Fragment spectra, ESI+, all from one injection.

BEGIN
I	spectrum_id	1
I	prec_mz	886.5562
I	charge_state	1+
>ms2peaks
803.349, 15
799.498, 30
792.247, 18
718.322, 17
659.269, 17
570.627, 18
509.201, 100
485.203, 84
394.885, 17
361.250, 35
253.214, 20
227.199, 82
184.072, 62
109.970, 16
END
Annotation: Best ion formula, uncertain: C50H81NO10P+. Another ion of the same compound would help confirm this. RT = 2470 s

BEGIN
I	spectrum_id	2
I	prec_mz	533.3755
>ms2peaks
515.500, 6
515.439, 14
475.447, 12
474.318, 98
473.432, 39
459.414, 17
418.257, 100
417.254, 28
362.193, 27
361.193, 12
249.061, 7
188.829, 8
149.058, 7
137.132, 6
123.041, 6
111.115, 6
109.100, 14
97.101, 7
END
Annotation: Fragments with one fitting formula: 137.132 C10H17+, 111.115 C8H15+, 109.100 C8H13+, 97.101 C7H13+. Formula: undetermined. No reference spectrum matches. RT = 2398 s

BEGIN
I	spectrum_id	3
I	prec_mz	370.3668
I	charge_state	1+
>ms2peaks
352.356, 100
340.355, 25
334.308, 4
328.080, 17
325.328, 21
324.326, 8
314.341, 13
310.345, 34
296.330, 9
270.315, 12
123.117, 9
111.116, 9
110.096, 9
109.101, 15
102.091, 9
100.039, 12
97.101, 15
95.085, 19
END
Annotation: Mass differences fit H2O to 352.356, CH2O to 340.355, C2H4O2 to 310.345. Best ion formula, uncertain: C23H48NO2+. This scan alone may not settle the call. RT = 2359 s

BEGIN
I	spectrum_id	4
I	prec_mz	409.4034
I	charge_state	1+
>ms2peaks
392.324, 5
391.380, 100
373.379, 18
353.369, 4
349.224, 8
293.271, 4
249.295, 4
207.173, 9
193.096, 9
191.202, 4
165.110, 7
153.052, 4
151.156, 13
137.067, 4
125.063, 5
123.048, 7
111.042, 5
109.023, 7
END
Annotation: Ion formula C27H53O2+; adduct and structure open. This scan alone may not settle the call. Some main peaks are unassigned, so the spectrum may be mixed. RT = 2342 s

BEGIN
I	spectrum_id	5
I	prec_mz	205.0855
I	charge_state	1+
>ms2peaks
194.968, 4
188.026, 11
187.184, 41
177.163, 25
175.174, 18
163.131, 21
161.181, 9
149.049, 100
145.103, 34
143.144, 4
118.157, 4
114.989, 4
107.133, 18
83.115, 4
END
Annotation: Ion formula C12H13O3+; adduct and structure open. This scan alone may not settle the call. Some main peaks are unassigned, so the spectrum may be mixed. RT = 2388 s

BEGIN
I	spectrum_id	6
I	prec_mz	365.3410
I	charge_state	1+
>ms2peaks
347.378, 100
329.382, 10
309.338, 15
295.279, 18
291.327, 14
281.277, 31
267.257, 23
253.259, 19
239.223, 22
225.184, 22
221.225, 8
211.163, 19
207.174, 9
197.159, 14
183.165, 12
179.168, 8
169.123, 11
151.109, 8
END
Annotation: Ion formula C24H45O2+; adduct and structure open. This scan alone may not settle the call. Some main peaks are unassigned, so the spectrum may be mixed. RT = 2341 s

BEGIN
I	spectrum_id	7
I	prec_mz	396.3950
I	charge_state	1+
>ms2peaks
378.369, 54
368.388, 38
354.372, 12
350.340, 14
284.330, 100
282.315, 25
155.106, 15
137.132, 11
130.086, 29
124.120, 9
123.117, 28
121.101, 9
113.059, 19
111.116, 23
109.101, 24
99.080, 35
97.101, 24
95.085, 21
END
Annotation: Fragments with one fitting formula: 137.132 C10H17+, 123.117 C9H15+, 121.101 C9H13+, 111.116 C8H15+, 109.101 C8H13+, 97.101 C7H13+, 95.085 C7H11+. Formula: undetermined. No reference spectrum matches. RT = 2425 s

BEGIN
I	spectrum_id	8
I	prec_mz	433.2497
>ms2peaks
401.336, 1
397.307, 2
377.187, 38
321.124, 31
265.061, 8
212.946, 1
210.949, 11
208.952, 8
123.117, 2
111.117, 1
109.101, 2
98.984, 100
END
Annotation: Mass differences fit C4H8 to 377.187. Candidate ion formulas, none certain: C25H38O4P+ 0.16. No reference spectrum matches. RT = 2463 s

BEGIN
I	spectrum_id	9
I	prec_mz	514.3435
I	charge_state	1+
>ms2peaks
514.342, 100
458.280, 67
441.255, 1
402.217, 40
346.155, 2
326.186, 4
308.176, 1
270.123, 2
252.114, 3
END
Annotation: Mass differences fit C4H8 to 458.280. Candidate ion formulas, none certain: C31H49NO3P+ 0.13. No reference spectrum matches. RT = 2378 s

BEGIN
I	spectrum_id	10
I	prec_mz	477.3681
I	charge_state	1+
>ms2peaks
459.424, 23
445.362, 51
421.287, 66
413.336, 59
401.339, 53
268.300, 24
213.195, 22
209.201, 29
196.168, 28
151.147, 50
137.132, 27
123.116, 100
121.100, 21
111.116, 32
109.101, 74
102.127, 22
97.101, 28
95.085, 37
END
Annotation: Fragments with one fitting formula: 151.147 C11H19+, 137.132 C10H17+, 123.116 C9H15+, 111.116 C8H15+, 109.101 C8H13+, 102.127 C6H16N+, 97.101 C7H13+, 95.085 C7H11+. Formula: undetermined. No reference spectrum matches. RT = 2461 s

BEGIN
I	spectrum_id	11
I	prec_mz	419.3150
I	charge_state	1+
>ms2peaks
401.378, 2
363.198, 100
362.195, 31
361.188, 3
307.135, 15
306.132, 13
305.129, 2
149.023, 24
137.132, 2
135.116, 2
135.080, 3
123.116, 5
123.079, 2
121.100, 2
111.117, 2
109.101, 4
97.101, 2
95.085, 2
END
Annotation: Ion C26H43O4+, likely [M+H]+ of C26H42O4; structure open. Some main peaks are unassigned, so the spectrum may be mixed. RT = 2415 s

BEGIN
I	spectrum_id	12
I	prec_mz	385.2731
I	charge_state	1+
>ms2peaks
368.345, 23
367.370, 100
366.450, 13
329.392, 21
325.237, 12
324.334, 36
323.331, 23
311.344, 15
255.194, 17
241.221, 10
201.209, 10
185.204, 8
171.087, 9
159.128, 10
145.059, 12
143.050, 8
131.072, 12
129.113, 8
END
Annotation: Best ion formula, uncertain: C25H37O3+. Some main peaks are unassigned, so the spectrum may be mixed. RT = 2352 s

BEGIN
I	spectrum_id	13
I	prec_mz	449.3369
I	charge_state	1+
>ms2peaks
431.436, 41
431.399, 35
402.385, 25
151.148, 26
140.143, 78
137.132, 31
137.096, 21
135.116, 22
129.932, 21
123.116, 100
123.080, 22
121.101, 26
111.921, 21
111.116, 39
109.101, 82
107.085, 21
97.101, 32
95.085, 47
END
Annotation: Fragments with one fitting formula: 151.148 C11H19+, 140.143 C9H18N+, 137.132 C10H17+, 123.116 C9H15+, 111.116 C8H15+, 109.101 C8H13+, 97.101 C7H13+, 95.085 C7H11+. Candidate ion formulas, none certain: C26H45N2O4+ 0.23. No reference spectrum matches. RT = 2438 s

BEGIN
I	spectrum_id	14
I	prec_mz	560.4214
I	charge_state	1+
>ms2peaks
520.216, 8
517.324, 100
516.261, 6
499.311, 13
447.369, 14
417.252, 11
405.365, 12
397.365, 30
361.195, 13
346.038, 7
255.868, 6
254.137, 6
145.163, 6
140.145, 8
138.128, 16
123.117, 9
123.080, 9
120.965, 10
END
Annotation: Fragments with one fitting formula: 138.128 C9H16N+, 123.117 C9H15+. Formula: undetermined. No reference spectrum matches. RT = 2445 s

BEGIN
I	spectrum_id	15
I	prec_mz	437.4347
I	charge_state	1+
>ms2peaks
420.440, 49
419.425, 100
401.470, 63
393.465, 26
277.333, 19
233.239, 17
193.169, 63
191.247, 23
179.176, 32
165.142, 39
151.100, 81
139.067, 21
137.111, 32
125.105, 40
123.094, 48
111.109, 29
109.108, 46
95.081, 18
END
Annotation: Mass differences fit H2O to 419.425. Best ion formula, uncertain: C29H57O2+. Some main peaks are unassigned, so the spectrum may be mixed. RT = 2418 s

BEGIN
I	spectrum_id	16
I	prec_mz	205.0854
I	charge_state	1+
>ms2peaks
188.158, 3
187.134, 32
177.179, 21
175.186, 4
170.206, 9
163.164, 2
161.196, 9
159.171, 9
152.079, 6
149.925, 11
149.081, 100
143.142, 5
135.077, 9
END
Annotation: Ion formula C12H13O3+; adduct and structure open. This scan alone may not settle the call. Some main peaks are unassigned, so the spectrum may be mixed. RT = 2316 s

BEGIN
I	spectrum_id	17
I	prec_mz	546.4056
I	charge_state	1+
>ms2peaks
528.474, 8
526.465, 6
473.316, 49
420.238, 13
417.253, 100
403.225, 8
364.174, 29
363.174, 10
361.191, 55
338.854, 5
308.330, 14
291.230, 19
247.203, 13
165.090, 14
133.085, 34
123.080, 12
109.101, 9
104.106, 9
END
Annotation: Fragments with one fitting formula: 109.101 C8H13+, 104.106 C5H14NO+. Formula: undetermined. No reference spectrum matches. RT = 2412 s

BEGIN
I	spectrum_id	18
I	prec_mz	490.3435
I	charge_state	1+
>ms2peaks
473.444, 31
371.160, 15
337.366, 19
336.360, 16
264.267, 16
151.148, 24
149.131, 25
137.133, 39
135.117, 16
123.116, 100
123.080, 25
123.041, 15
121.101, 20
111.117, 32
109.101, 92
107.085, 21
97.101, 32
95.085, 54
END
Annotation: Fragments with one fitting formula: 151.148 C11H19+, 137.133 C10H17+, 123.116 C9H15+, 111.117 C8H15+, 109.101 C8H13+, 107.085 C8H11+, 97.101 C7H13+, 95.085 C7H11+. Formula: undetermined. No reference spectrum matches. RT = 2397 s

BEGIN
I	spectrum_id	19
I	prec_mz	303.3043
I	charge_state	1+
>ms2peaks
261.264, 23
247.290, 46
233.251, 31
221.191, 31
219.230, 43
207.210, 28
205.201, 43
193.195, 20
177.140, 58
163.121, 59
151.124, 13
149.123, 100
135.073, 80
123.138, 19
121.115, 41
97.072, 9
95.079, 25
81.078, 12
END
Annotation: Ion formula C22H39+; adduct and structure open. This scan alone may not settle the call. Some main peaks are unassigned, so the spectrum may be mixed. RT = 2440 s

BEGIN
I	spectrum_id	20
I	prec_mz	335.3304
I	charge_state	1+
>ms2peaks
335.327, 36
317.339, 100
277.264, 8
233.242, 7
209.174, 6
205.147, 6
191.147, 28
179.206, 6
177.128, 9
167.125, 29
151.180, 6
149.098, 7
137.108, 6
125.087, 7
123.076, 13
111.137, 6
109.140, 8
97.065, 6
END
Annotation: Ion formula C23H43O+; adduct and structure open. This scan alone may not settle the call. Some main peaks are unassigned, so the spectrum may be mixed. RT = 2327 s

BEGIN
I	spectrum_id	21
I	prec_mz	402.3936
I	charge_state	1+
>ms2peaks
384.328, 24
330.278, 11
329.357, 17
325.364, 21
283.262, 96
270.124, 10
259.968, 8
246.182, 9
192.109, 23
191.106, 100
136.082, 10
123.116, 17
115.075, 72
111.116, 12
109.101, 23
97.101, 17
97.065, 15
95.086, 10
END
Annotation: Fragments with one fitting formula: 111.116 C8H15+, 109.101 C8H13+, 97.101 C7H13+, 95.086 C7H11+. Candidate ion formulas, none certain: C24H52NO3+ 0.20. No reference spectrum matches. RT = 2462 s

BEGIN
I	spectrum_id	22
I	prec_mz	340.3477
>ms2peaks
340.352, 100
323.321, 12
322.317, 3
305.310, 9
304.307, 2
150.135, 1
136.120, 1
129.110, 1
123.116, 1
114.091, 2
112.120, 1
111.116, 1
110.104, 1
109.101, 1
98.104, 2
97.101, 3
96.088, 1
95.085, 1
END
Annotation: Mass differences fit NH3 to 323.321, H2O + NH3 to 305.310. Fragments with one fitting formula: 123.116 C9H15+, 111.116 C8H15+, 109.101 C8H13+, 97.101 C7H13+, 95.085 C7H11+. Formula: undetermined. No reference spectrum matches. RT = 2432 s

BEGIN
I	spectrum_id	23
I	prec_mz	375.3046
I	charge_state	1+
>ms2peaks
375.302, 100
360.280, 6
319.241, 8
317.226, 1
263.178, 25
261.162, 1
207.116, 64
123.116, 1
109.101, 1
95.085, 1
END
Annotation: Mass differences fit C4H8 to 319.241. Fragments: 319.241 C24H31+, 263.178 C20H23+, 207.116 C16H15+. Best ion formula, uncertain: C28H39+. RT = 2305 s

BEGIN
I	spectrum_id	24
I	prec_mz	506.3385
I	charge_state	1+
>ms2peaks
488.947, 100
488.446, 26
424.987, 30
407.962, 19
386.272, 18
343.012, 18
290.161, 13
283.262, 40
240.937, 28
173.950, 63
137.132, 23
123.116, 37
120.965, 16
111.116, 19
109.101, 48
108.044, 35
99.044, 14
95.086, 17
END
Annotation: Fragments with one fitting formula: 137.132 C10H17+, 123.116 C9H15+, 111.116 C8H15+, 109.101 C8H13+, 95.086 C7H11+. Formula: undetermined. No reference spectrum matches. RT = 2452 s

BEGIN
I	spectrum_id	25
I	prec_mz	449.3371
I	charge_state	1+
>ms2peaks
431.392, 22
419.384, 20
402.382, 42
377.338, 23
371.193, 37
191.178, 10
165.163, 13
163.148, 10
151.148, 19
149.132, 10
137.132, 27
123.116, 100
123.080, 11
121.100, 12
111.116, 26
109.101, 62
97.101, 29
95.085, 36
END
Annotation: Fragments with one fitting formula: 165.163 C12H21+, 151.148 C11H19+, 137.132 C10H17+, 123.116 C9H15+, 111.116 C8H15+, 109.101 C8H13+, 97.101 C7H13+, 95.085 C7H11+. Formula: undetermined. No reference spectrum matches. RT = 2333 s

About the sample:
Sample origin: Homo sapiens
Instrument: LTQ Orbitrap Velos
Method: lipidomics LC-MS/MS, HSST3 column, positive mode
Material: primary lung fibroblasts
Treatment: mock infection (control)
Time: 0 h
Dataset: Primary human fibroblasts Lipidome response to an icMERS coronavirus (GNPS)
